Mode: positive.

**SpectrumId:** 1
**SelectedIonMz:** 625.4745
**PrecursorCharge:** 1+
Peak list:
<peak mz="106.050" i="0.52"/> C3H8NO3+
<peak mz="145.060" i="1.00"/> C5H9N2O3+
<peak mz="223.205" i="0.91"/> C15H27O+
<peak mz="237.220" i="0.25"/> C16H29O+
<peak mz="252.231" i="0.49"/> C16H30NO+
<peak mz="266.247" i="0.15"/> C17H32NO+
<peak mz="280.226" i="0.34"/> C17H30NO2+
<peak mz="367.257" i="0.28"/> C20H35N2O4+
<peak mz="385.267" i="0.15"/>
<peak mz="513.348" i="0.19"/>
Interpretation: Ion C35H65N2O7+, likely [M+H]+ of C35H64N2O7; structure open. Class: Carboxylic acids and derivatives. Confidence 0.99. RT 22.6 min.
Ranked candidates for C35H64N2O7 [M+H]+: 6% CC(C)CCCCCCCC=CCCC(=O)OC(CCCCCCCCCC(C)C)CC(=O)NCC(=O)NC(CO)C(=O)O (in silico); 5% CCCCCC=CCCCCCCCC(=O)OC(CCCCCCC)CCCCCCC(=O)NCC(=O)NC(CO)C(=O)O; 89% none of these

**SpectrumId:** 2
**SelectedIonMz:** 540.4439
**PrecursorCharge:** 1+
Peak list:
<peak mz="57.070" i="0.26"/> C4H9+
<peak mz="71.086" i="0.28"/> C5H11+
<peak mz="76.040" i="0.52"/>
<peak mz="83.086" i="0.07"/> C6H11+
<peak mz="85.101" i="0.18"/> C6H13+
<peak mz="86.097" i="0.12"/>
<peak mz="89.060" i="1.00"/>
<peak mz="133.086" i="0.47"/>
<peak mz="177.111" i="0.13"/>
<peak mz="340.320" i="0.10"/>
Interpretation: Best ion formula, uncertain: C28H62NO8+. Confidence 0.77. RT 22.6 min.

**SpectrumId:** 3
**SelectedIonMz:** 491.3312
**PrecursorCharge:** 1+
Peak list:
<peak mz="128.172" i="0.03"/>
<peak mz="157.060" i="0.03"/>
<peak mz="181.083" i="0.32"/> C8H14NaO3+
<peak mz="197.205" i="0.03"/>
<peak mz="237.108" i="0.04"/>
<peak mz="311.256" i="0.22"/> C17H36NaO3+ (C10H12O3 lost)
<peak mz="338.093" i="0.03"/>
<peak mz="353.134" i="0.04"/>
<peak mz="467.524" i="0.03"/>
<peak mz="491.333" i="1.00"/> precursor
Interpretation: Best ion formula, uncertain: C27H48NaO6+. RT 22.5 min.

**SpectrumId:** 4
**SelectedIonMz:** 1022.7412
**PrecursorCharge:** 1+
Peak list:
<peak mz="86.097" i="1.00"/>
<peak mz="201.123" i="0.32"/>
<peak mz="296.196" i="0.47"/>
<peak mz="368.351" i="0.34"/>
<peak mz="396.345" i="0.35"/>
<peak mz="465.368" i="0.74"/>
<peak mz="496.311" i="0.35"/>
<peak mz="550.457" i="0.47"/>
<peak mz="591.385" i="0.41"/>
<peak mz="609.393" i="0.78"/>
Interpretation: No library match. Formula: undetermined. Fragments with one fitting formula: 86.097 C5H12N+. RT 22.3 min.

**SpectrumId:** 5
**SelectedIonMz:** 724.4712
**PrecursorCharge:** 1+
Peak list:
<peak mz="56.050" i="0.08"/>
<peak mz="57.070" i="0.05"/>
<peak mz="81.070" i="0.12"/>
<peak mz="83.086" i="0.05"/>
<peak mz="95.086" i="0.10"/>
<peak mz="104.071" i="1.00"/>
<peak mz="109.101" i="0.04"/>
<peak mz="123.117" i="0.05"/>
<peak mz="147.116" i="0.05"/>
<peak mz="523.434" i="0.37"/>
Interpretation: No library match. Tentative formulas, best first: C36H71NO11P+ (score 0.39, explains 87%). Fragments with one fitting formula: 104.071 C4H10NO2+, 95.086 C7H11+, 83.086 C6H11+, 81.070 C6H9+, 57.070 C4H9+, 56.050 C3H6N+. RT 22.2 min.

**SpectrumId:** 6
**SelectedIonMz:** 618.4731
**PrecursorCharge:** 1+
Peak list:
<peak mz="95.086" i="0.08"/> C7H11+
<peak mz="109.101" i="0.05"/> C8H13+
<peak mz="124.006" i="0.11"/> C2H6NO3S+
<peak mz="252.267" i="0.06"/> C17H34N+
<peak mz="267.231" i="0.37"/> C17H31O2+
<peak mz="284.257" i="0.08"/> C17H34NO2+
<peak mz="334.240" i="1.00"/> C17H36NO3S+
<peak mz="352.251" i="0.09"/> C17H38NO4S+
<peak mz="376.251" i="0.08"/> C19H38NO4S+
<peak mz="600.463" i="0.22"/> C34H66NO5S+ (H2O lost)
Interpretation: Ion C34H68NO6S+, likely [M+H]+ of C34H67NO6S; structure open. Class: Fatty Acyls. Confidence 0.93. RT 22.1 min.
Ranked candidates for C34H67NO6S [M+H]+: 10% CC(C)CCCCCCCCCCCC(=O)CC(=O)NC(CS(=O)(=O)O)C(O)CCCCCCCCCCCC(C)C (in silico); 90% none of these

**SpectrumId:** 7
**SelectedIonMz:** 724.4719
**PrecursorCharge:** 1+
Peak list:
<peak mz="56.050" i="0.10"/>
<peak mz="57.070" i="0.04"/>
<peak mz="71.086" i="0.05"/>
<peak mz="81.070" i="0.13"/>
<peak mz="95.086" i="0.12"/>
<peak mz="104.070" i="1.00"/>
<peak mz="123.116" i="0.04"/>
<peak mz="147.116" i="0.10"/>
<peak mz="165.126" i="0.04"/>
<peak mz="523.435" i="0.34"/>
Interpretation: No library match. Tentative formulas, best first: C41H67NNaO8+ (score 0.13, explains 84%). Fragments with one fitting formula: 147.116 C11H15+, 104.070 C4H10NO2+, 95.086 C7H11+, 81.070 C6H9+, 56.050 C3H6N+. RT 22.6 min.

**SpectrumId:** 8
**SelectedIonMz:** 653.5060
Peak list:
<peak mz="60.045" i="0.15"/> C2H6NO+
<peak mz="106.050" i="0.52"/> C3H8NO3+
<peak mz="135.116" i="0.13"/> C10H15+
<peak mz="145.060" i="1.00"/> C5H9N2O3+
<peak mz="233.225" i="0.24"/>
<peak mz="251.236" i="0.21"/>
<peak mz="280.262" i="0.66"/> C18H34NO+
<peak mz="308.257" i="0.31"/>
<peak mz="395.288" i="0.34"/>
<peak mz="413.300" i="0.17"/> C22H41N2O5+
Interpretation: Tentatively CCCCCC=CCCCCCCCC(=O)OC(CCCCCCCC)CCCCCCCC(=O)NCC(=O)NC(CO)C(=O)O or a related isomer (C37H68N2O7, [M+H]+). Class: Carboxylic acids and derivatives. Confidence 0.53. RT 22.2 min.
Ranked candidates for C37H68N2O7 [M+H]+: 30% CC(C)CCCCCCCC=CCCC(=O)OC(CCCCCCCCCCCC(C)C)CC(=O)NCC(=O)NC(CO)C(=O)O; 8% CCCCCC=CCCCCCCCC(=O)OC(CCCCCCCC)CCCCCCCC(=O)NCC(=O)NC(CO)C(=O)O; 62% none of these

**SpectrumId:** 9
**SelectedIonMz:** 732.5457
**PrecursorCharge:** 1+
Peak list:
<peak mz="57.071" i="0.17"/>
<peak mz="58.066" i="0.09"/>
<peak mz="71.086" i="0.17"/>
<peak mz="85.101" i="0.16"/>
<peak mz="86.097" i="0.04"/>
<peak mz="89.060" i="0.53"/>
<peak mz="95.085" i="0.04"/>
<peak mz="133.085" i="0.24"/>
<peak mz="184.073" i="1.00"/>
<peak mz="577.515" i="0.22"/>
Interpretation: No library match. Formula: undetermined. Fragments with one fitting formula: 89.060 C4H9O2+, 85.101 C6H13+, 71.086 C5H11+, 58.066 C3H8N+. RT 22.0 min.

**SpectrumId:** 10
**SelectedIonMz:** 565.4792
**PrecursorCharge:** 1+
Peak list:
<peak mz="57.070" i="0.52"/> C4H9+
<peak mz="69.070" i="0.57"/> C5H9+
<peak mz="81.070" i="0.81"/> C6H9+
<peak mz="83.086" i="0.70"/> C6H11+
<peak mz="95.086" i="0.72"/> C7H11+
<peak mz="97.101" i="0.69"/> C7H13+
<peak mz="109.101" i="0.58"/> C8H13+
<peak mz="282.278" i="0.92"/>
<peak mz="310.309" i="1.00"/>
<peak mz="311.257" i="0.80"/> C19H35O3+
Interpretation: Composition C35H65O5+; not identified further. Class: Glycerolipids. Confidence 0.92. RT 22.5 min.

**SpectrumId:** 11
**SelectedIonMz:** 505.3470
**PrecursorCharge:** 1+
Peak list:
<peak mz="155.067" i="0.03"/> C6H12NaO3+
<peak mz="195.098" i="0.28"/> C9H16NaO3+
<peak mz="251.125" i="0.12"/> C12H20NaO4+
<peak mz="299.181" i="0.13"/>
<peak mz="311.256" i="0.11"/> C17H36NaO3+ (C11H14O3 lost)
<peak mz="348.153" i="0.05"/>
<peak mz="349.161" i="0.12"/> C17H26NaO6+ (C11H24 lost)
<peak mz="421.028" i="0.03"/>
<peak mz="425.779" i="0.03"/>
<peak mz="505.352" i="1.00"/> precursor
Interpretation: Ion C28H50NaO6+, likely [M+Na]+ of C28H50O6; structure open. Class: Glycerolipids. Confidence 0.79. RT 22.2 min.

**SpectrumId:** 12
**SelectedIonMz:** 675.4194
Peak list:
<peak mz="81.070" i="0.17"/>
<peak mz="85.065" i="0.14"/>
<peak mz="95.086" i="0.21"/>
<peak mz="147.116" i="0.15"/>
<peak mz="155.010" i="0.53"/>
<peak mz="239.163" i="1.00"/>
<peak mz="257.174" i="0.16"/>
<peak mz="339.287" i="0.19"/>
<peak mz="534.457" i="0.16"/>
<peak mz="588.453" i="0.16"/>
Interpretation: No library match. Formula: undetermined. Fragments with one fitting formula: 147.116 C11H15+, 95.086 C7H11+, 85.065 C5H9O+, 81.070 C6H9+. RT 22.0 min.

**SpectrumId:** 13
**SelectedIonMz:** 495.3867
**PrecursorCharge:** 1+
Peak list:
<peak mz="57.070" i="0.78"/> C4H9+
<peak mz="71.086" i="0.68"/> C5H11+
<peak mz="81.070" i="0.37"/> C6H9+
<peak mz="83.086" i="0.32"/> C6H11+
<peak mz="85.101" i="0.44"/> C6H13+
<peak mz="89.060" i="1.00"/> C4H9O2+
<peak mz="95.085" i="0.47"/> C7H11+
<peak mz="97.101" i="0.32"/> C7H13+
<peak mz="109.101" i="0.35"/> C8H13+
<peak mz="133.085" i="0.40"/> C6H13O3+
Interpretation: Ion C26H55O8+, likely [M+H]+ of C26H54O8; structure open. Class: Organooxygen compounds. A better scan would help confirm this. Confidence 0.92. RT 22.6 min.
Ranked candidates for C26H54O8 [M+H]+: 45% Dodecylheptaglycol, CCCCCCCCCCCCOCCOCCOCCOCCOCCOCCOCCO; 55% none of these

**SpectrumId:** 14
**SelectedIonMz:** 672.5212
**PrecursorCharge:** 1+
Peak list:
<peak mz="57.070" i="0.27"/> C4H9+
<peak mz="67.098" i="0.26"/>
<peak mz="71.086" i="0.19"/> C5H11+
<peak mz="85.102" i="0.08"/> C6H13+
<peak mz="89.060" i="1.00"/> C4H9O2+
<peak mz="97.101" i="0.09"/> C7H13+
<peak mz="106.049" i="0.12"/>
<peak mz="133.085" i="0.42"/> C6H13O3+
<peak mz="145.060" i="0.09"/>
<peak mz="156.032" i="0.07"/>
Interpretation: Tentatively CCCCCCCCCCCCCCOCCOCCOCCOCCOCCOCCOCCOCCOCCOCCO or a related isomer (C34H70O11, [M+NH4]+). Confidence 0.50. RT 22.2 min.
Ranked candidates for C34H70O11 [M+NH4]+: 16% CCCCCCCCCCCCCCOCCOCCOCCOCCOCCOCCOCCOCCOCCOCCO; 84% none of these

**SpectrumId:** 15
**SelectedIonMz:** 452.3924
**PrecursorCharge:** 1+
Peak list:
<peak mz="57.070" i="0.24"/> C4H9+
<peak mz="71.086" i="0.25"/> C5H11+
<peak mz="81.070" i="0.15"/> C6H9+
<peak mz="83.086" i="0.15"/> C6H11+
<peak mz="85.101" i="0.17"/> C6H13+
<peak mz="89.060" i="0.77"/>
<peak mz="95.086" i="1.00"/> C7H11+
<peak mz="96.089" i="0.30"/>
<peak mz="97.101" i="0.13"/> C7H13+
<peak mz="133.085" i="0.47"/>
Interpretation: Ion C24H54NO6+, likely [M+NH4]+ of C24H50O6; structure open. Class: Organooxygen compounds. A better scan would help confirm this. Confidence 0.92. RT 22.7 min.
Ranked candidates for C24H50O6 [M+NH4]+: 49% CCCCCCCCCCCCCCOCCOCCOCCOCCOCCO; 51% none of these

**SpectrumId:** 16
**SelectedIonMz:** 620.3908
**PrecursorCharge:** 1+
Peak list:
<peak mz="89.060" i="0.24"/>
<peak mz="109.101" i="0.23"/> C8H13+
<peak mz="133.085" i="0.17"/>
<peak mz="184.072" i="1.00"/> C5H15NO4P+
<peak mz="334.239" i="0.53"/>
<peak mz="335.242" i="0.25"/>
<peak mz="336.237" i="0.39"/> C16H34NO6+
<peak mz="352.250" i="0.17"/>
<peak mz="479.371" i="0.48"/>
<peak mz="602.463" i="0.17"/>
Interpretation: Best ion formula, uncertain: C31H59NO9P+. Confidence 0.69. RT 22.3 min.

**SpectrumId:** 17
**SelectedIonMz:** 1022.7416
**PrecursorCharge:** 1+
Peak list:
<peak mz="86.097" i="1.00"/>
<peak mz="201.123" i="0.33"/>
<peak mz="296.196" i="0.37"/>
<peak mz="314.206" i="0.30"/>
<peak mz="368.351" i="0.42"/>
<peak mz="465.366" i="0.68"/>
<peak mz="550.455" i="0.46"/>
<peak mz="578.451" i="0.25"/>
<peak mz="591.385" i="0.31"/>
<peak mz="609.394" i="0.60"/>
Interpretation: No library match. Formula: undetermined. Fragments with one fitting formula: 86.097 C5H12N+. RT 22.7 min.

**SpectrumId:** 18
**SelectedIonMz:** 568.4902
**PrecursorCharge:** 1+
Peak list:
<peak mz="76.040" i="1.00"/> C2H6NO2+
<peak mz="81.070" i="0.12"/> C6H9+
<peak mz="83.086" i="0.11"/> C6H11+
<peak mz="95.086" i="0.13"/> C7H11+
<peak mz="97.101" i="0.11"/> C7H13+
<peak mz="121.101" i="0.09"/> C9H13+
<peak mz="135.116" i="0.09"/> C10H15+
<peak mz="233.226" i="0.12"/> C17H29+
<peak mz="251.235" i="0.09"/>
<peak mz="326.267" i="0.33"/>
Interpretation: Tentatively CC(C)CCCCCCCCCCCC(=O)OC(CCCCCCCCCCCC(C)C)CC(=O)NCC(=O)O or a related isomer (C34H65NO5, [M+H]+). Class: Carboxylic acids and derivatives. Confidence 0.52. RT 22.0 min.
Ranked candidates for C34H65NO5 [M+H]+: 29% CC(C)CCCCCCCCCCCC(=O)OC(CCCCCCCCCCCC(C)C)CC(=O)NCC(=O)O; 71% none of these

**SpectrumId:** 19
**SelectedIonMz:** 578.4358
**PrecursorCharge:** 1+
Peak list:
<peak mz="57.070" i="0.04"/> C4H9+
<peak mz="69.070" i="0.05"/> C5H9+
<peak mz="71.086" i="0.04"/> C5H11+
<peak mz="76.040" i="0.10"/> C2H6NO2+
<peak mz="81.070" i="0.06"/> C6H9+
<peak mz="83.086" i="0.05"/> C6H11+
<peak mz="95.085" i="0.10"/> C7H11+
<peak mz="109.101" i="0.04"/> C8H13+
<peak mz="320.218" i="0.26"/> C17H31NNaO3+
<peak mz="578.436" i="1.00"/> precursor
Interpretation: Ion C32H61NNaO6+, likely [M+Na]+ of C32H61NO6; structure open. Another ion of the same compound would help confirm this. Confidence 0.74. RT 22.2 min.

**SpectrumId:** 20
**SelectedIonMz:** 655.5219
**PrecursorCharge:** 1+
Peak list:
<peak mz="60.045" i="0.20"/> C2H6NO+
<peak mz="97.101" i="0.17"/> C7H13+
<peak mz="106.050" i="0.57"/> C3H8NO3+
<peak mz="145.060" i="1.00"/> C5H9N2O3+
<peak mz="233.225" i="0.25"/>
<peak mz="251.236" i="0.30"/> C17H31O+
<peak mz="280.262" i="0.65"/>
<peak mz="308.257" i="0.36"/>
<peak mz="395.288" i="0.33"/>
<peak mz="413.299" i="0.20"/> C22H41N2O5+
Interpretation: Ion C37H71N2O7+, likely [M+H]+ of C37H70N2O7; structure open. Confidence 1.00. RT 22.3 min.
Ranked candidates for C37H70N2O7 [M+H]+: 30% CC(C)CCCCCCCCCCCC(=O)OC(CCCCCCCCCCCC(C)C)CC(=O)NCC(=O)NC(CO)C(=O)O; 3% NAGlySer 15:0/17:0, CCCCCCCCCCCCCCC(=O)OC(CCCCCCCC)CCCCCCCC(=O)NCC(=O)NC(CO)C(=O)O; 67% none of these

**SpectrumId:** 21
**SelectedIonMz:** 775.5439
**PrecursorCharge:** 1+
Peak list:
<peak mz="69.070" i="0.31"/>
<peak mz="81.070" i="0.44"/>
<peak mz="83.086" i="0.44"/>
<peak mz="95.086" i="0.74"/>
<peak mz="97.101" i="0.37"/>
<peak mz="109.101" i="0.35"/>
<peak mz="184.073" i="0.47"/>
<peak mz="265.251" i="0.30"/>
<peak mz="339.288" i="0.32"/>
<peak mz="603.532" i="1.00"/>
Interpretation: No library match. Formula: undetermined. Fragments with one fitting formula: 109.101 C8H13+, 97.101 C7H13+, 95.086 C7H11+, 83.086 C6H11+, 81.070 C6H9+, 69.070 C5H9+. RT 22.1 min.

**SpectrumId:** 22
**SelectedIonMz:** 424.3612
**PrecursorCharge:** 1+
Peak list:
<peak mz="57.070" i="0.32"/> C4H9+
<peak mz="71.086" i="0.28"/> C5H11+
<peak mz="85.101" i="0.18"/> C6H13+
<peak mz="89.060" i="1.00"/>
<peak mz="133.085" i="0.55"/>
<peak mz="177.111" i="0.08"/>
<peak mz="195.122" i="0.05"/> C8H19O5+
<peak mz="239.148" i="0.09"/> C10H23O6+ (C12H27N lost)
<peak mz="283.261" i="0.05"/>
<peak mz="300.288" i="0.06"/>
Interpretation: Tentatively Laureth-5, CCCCCCCCCCCCOCCOCCOCCOCCOCCO or a related isomer (C22H46O6, [M+NH4]+). Class: Organooxygen compounds. Confidence 0.69. RT 22.7 min.
Ranked candidates for C22H46O6 [M+NH4]+: 69% Laureth-5, CCCCCCCCCCCCOCCOCCOCCOCCOCCO; 7% CCCCCC(C)CCCCCOCCOCCOCCOCCOCCO; 6% CCCCCCCCC(C)CCOCCOCCOCCOCCOCCO; 3% CCCCCCC(C)CCCCOCCOCCOCCOCCOCCO; 15% none of these

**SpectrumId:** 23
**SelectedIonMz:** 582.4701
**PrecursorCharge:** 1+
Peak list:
<peak mz="76.040" i="1.00"/> C2H6NO2+
<peak mz="81.070" i="0.15"/> C6H9+
<peak mz="83.086" i="0.10"/> C6H11+
<peak mz="95.085" i="0.23"/> C7H11+
<peak mz="109.101" i="0.23"/> C8H13+
<peak mz="149.132" i="0.10"/> C11H17+
<peak mz="175.148" i="0.10"/> C13H19+
<peak mz="231.209" i="0.11"/>
<peak mz="249.220" i="0.12"/> C17H29O+
<peak mz="324.252" i="0.15"/>
Interpretation: Best ion formula, uncertain: C34H64NO6+. Class: Carboxylic acids and derivatives. Confidence 0.76. RT 22.5 min.

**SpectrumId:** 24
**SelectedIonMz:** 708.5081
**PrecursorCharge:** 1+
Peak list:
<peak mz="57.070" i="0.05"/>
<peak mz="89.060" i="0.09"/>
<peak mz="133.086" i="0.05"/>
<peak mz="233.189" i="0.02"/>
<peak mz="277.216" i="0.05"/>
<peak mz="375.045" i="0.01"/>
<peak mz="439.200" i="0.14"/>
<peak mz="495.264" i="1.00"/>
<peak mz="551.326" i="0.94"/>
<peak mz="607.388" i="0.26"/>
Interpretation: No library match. Formula: undetermined. Fragments with one fitting formula: 133.086 C6H13O3+, 89.060 C4H9O2+. RT 22.0 min.

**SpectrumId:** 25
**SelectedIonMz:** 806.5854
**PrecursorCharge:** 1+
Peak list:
<peak mz="56.050" i="0.13"/> C3H6N+
<peak mz="57.070" i="0.10"/> C4H9+
<peak mz="71.086" i="0.11"/> C5H11+
<peak mz="81.070" i="0.11"/> C6H9+
<peak mz="83.086" i="0.13"/> C6H11+
<peak mz="95.086" i="0.17"/> C7H11+
<peak mz="97.101" i="0.12"/> C7H13+
<peak mz="104.071" i="1.00"/> C4H10NO2+
<peak mz="109.101" i="0.15"/> C8H13+
<peak mz="605.548" i="0.63"/> C39H73O4+
Interpretation: Tentatively the lipid PS 37:0 (C43H84NO10P, [M+H]+). Confidence 0.54. RT 22.0 min.

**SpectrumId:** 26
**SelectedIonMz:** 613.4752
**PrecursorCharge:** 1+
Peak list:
<peak mz="60.045" i="0.20"/> C2H6NO+
<peak mz="106.050" i="0.54"/> C3H8NO3+
<peak mz="145.060" i="0.88"/> C5H9N2O3+
<peak mz="209.189" i="1.00"/> C14H25O+
<peak mz="238.216" i="0.38"/> C15H28NO+
<peak mz="266.210" i="0.32"/> C16H28NO2+
<peak mz="284.220" i="0.17"/>
<peak mz="353.241" i="0.34"/>
<peak mz="371.253" i="0.20"/> C19H35N2O5+
<peak mz="501.348" i="0.16"/>
Interpretation: Ion C34H65N2O7+, likely [M+H]+ of C34H64N2O7; structure open. Class: Carboxylic acids and derivatives. Confidence 0.99. RT 22.2 min.
Ranked candidates for C34H64N2O7 [M+H]+: 10% CCCCCCCCCCCCCCC(=O)OC(CCCCCC)CCCCCCC(=O)NCC(=O)NC(CO)C(=O)O; 5% CCCCCCCCCCCC(CC(=O)NCC(=O)NC(CO)C(=O)O)OC(=O)CCCCCCCCCCCC(C)C (in silico); 85% none of these

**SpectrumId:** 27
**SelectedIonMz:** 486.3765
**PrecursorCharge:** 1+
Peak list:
<peak mz="67.028" i="0.22"/>
<peak mz="74.097" i="0.10"/>
<peak mz="83.086" i="0.05"/> C6H11+
<peak mz="95.085" i="0.61"/> C7H11+
<peak mz="141.090" i="0.07"/> C8H13O2+
<peak mz="159.101" i="0.18"/> C8H15O3+
<peak mz="215.127" i="0.69"/>
<peak mz="311.257" i="1.00"/> C19H35O3+ (C8H17NO3 lost)
<peak mz="451.340" i="0.41"/> C27H47O5+ (H2O + NH3 lost)
<peak mz="468.404" i="0.08"/>
Interpretation: Ion C27H52NO6+, likely [M+NH4]+ of C27H48O6; structure open. Class: Glycerolipids. Confidence 0.94. RT 22.6 min.

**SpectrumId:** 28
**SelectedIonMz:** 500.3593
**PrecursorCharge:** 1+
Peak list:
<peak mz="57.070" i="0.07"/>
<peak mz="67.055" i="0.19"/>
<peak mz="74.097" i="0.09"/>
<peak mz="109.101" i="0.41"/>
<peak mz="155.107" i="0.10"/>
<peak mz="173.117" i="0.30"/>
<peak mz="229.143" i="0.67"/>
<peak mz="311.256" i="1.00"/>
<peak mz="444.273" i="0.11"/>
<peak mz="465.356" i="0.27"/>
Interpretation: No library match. Formula: undetermined. Fragments with one fitting formula: 155.107 C9H15O2+, 109.101 C8H13+, 74.097 C4H12N+, 67.055 C5H7+, 57.070 C4H9+. RT 22.1 min.

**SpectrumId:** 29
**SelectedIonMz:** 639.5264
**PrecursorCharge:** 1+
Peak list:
<peak mz="84.045" i="0.30"/> C4H6NO+
<peak mz="106.050" i="0.35"/> C3H8NO3+
<peak mz="129.065" i="0.41"/> C5H9N2O2+
<peak mz="130.049" i="1.00"/> C5H8NO3+
<peak mz="145.060" i="0.64"/> C5H9N2O3+
<peak mz="147.076" i="0.35"/> C5H11N2O3+
<peak mz="237.220" i="0.28"/> C16H29O+
<peak mz="266.246" i="0.21"/>
<peak mz="268.262" i="0.30"/>
<peak mz="278.246" i="0.25"/>
Interpretation: Best ion formula, uncertain: C37H71N2O6+. A better scan would help confirm this. Confidence 0.73. RT 22.6 min.

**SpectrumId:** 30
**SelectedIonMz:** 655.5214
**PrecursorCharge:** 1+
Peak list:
<peak mz="60.045" i="0.21"/> C2H6NO+
<peak mz="97.101" i="0.21"/> C7H13+
<peak mz="106.050" i="0.65"/> C3H8NO3+
<peak mz="145.060" i="1.00"/> C5H9N2O3+
<peak mz="233.226" i="0.25"/> C17H29+
<peak mz="251.236" i="0.37"/> C17H31O+
<peak mz="280.262" i="0.68"/> C18H34NO+
<peak mz="308.257" i="0.40"/> C19H34NO2+
<peak mz="395.289" i="0.38"/> C22H39N2O4+
<peak mz="413.299" i="0.23"/> C22H41N2O5+
Interpretation: Ion C37H71N2O7+, likely [M+H]+ of C37H70N2O7; structure open. Confidence 1.00. RT 22.7 min.
Ranked candidates for C37H70N2O7 [M+H]+: 30% CC(C)CCCCCCCCCCCC(=O)OC(CCCCCCCCCCCC(C)C)CC(=O)NCC(=O)NC(CO)C(=O)O; 3% NAGlySer 15:0/17:0, CCCCCCCCCCCCCCC(=O)OC(CCCCCCCC)CCCCCCCC(=O)NCC(=O)NC(CO)C(=O)O; 67% none of these

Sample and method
Organism: Polaribacter dokdonensis
MS platform: Q Exactive Plus
Preparation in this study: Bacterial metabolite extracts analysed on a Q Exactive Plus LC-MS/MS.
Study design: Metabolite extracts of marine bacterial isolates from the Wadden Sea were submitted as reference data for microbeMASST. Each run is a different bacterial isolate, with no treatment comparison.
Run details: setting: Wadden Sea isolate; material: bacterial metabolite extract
Project: microbeMASST submission MPI Bremen
Tags: Bacteria, Metabolite extract
Repository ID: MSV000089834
